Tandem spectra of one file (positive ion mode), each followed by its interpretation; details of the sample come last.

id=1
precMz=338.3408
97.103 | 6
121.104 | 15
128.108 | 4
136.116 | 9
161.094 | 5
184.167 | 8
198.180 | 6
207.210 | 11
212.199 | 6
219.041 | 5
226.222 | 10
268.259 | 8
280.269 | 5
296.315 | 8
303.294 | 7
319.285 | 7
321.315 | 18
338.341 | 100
Likely formula C22H43NO ([M+H]+, ion C22H44NO+). Retention 508 s.

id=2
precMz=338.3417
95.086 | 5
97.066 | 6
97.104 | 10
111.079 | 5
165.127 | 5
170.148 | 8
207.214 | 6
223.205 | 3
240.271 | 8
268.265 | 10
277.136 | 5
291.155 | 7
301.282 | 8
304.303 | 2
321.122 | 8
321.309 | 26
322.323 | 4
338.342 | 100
The ion is C22H44NO+. A better scan would help confirm this. Retention 510 s.

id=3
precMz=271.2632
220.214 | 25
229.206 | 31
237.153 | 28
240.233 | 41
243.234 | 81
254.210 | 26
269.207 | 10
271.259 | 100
Best ion formula, uncertain: C17H35O2+. Retention 510 s.

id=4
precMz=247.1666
124.086 | 76 (C6H10N3+)
167.108 | 7
206.138 | 6 (C10H16N5+ (loss of C2H3N))
247.167 | 100 (C12H19N6+ precursor)
Best ion formula, uncertain: C12H19N6+. A better scan would help confirm this. Retention 512 s.

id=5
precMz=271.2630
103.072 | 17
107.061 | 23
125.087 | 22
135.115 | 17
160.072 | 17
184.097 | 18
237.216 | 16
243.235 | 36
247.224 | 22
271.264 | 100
Best ion formula, uncertain: C17H35O2+. Retention 513 s.

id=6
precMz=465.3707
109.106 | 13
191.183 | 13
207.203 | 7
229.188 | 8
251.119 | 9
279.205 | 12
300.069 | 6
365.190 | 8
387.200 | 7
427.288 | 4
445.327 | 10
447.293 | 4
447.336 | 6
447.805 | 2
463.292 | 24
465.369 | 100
The ion is C30H50NaO2+. Another ion of the same compound would help confirm this. Retention 514 s.

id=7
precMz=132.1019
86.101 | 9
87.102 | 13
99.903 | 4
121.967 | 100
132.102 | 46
The ion is C6H14NO2+. Some main peaks are unassigned, so the spectrum may be mixed. Retention 514 s.

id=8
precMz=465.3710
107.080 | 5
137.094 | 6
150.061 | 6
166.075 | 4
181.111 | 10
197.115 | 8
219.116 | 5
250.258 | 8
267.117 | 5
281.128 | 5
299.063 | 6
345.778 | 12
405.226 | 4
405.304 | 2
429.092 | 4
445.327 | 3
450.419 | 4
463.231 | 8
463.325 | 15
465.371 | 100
Best ion formula, uncertain: C30H50NaO2+. Another ion of the same compound would help confirm this. Retention 515 s.

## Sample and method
Organism or sample type: Homo sapiens
Mass spectrometer: maXis
Preparation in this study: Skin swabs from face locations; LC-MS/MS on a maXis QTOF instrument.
Sample: treatment: Colgate facial cleanser; material: facial skin swab; time: day 14, 4 hours after use
Title: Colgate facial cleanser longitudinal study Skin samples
